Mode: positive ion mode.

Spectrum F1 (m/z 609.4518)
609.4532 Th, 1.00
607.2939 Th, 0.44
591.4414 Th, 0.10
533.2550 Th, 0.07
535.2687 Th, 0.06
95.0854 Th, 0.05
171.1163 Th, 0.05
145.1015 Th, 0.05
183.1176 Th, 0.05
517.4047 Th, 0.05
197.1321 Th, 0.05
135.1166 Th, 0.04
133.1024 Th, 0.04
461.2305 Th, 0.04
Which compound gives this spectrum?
Best ion formula, uncertain: C39H61O5+. It comes off at 10.0 min.

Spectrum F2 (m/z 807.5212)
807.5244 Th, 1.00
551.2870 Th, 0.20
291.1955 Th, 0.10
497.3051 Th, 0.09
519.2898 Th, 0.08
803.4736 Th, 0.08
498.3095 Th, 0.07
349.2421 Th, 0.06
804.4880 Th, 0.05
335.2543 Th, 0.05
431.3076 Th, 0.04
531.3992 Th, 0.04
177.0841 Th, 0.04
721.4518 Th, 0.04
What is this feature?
No formula scored well. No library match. It comes off at 10.4 min.

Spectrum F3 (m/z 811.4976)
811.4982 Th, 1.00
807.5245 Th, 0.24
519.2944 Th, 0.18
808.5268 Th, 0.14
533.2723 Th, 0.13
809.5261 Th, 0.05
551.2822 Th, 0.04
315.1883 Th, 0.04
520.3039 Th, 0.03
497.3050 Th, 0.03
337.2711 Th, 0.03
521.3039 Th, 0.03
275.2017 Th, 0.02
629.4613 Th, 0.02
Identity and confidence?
Best ion formula, uncertain: C45H72NaO11+. It comes off at 10.5 min.

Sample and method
Source: Citrus sinensis
Instrument: maXis 4G
Preparation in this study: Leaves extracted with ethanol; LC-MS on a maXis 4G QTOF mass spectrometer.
Extract: ethanol
Material: leaf
Method: maXis 4G LC-MS
Title: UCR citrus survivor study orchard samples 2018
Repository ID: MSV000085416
